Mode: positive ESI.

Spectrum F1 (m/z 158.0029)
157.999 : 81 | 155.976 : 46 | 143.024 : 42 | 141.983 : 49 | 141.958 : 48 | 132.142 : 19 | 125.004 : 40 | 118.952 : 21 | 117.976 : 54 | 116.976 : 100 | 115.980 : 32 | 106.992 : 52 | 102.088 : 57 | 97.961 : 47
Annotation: Likely inorganic or metal-containing ion. (p = 0.65). Elutes at 166 s.

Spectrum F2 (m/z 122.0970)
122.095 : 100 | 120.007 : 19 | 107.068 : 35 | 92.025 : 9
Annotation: Tentative composition C8H12N+. Elutes at 200 s.

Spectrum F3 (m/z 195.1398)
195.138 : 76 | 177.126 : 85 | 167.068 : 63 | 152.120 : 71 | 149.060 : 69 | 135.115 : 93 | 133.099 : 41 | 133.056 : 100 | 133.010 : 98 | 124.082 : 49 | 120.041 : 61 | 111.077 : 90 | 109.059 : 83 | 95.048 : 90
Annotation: Tentative composition C12H19O2+. May be an in-source fragment. Some main peaks are unassigned, so the spectrum may be mixed. Elutes at 318 s.

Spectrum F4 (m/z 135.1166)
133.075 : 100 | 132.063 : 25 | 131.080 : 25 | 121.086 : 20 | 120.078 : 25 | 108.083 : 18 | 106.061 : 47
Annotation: Tentative composition C10H15+. May be an in-source fragment. Some main peaks are unassigned, so the spectrum may be mixed. Elutes at 319 s.

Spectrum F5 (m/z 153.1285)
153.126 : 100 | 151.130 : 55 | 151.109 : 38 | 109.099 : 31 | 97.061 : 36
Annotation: Tentative composition C10H17O+. May be an in-source fragment. Some main peaks are unassigned, so the spectrum may be mixed. Elutes at 320 s.

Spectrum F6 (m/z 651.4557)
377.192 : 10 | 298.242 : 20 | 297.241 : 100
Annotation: Tentative composition C34H68O9P+. Elutes at 351 s.
Annotated peaks: 297.241 C18H33O3+; 377.192 C14H34O9P+

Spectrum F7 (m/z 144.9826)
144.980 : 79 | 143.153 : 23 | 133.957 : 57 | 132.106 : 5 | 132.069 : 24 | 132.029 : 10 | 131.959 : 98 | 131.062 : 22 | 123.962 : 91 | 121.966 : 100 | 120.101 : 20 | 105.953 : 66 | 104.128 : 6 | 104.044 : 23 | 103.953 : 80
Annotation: Likely inorganic or metal-containing ion. (p = 0.80). Elutes at 470 s.

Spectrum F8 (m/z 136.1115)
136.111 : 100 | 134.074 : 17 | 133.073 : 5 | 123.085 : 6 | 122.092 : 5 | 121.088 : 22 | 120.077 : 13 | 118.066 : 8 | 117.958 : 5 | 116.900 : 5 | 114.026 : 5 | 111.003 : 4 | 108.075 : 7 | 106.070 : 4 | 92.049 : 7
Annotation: Tentative composition C9H14N+. Elutes at 548 s.

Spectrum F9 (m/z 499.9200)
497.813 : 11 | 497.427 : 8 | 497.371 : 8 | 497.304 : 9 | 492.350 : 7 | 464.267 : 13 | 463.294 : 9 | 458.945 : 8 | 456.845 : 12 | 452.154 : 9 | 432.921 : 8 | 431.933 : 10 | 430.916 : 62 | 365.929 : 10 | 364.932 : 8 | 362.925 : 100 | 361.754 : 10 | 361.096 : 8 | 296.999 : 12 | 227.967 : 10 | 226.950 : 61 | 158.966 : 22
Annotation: Likely inorganic or metal-containing ion. (p = 0.65). Elutes at 570 s.

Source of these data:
Source given for the study: Homo sapiens
Acquired on: maXis
Study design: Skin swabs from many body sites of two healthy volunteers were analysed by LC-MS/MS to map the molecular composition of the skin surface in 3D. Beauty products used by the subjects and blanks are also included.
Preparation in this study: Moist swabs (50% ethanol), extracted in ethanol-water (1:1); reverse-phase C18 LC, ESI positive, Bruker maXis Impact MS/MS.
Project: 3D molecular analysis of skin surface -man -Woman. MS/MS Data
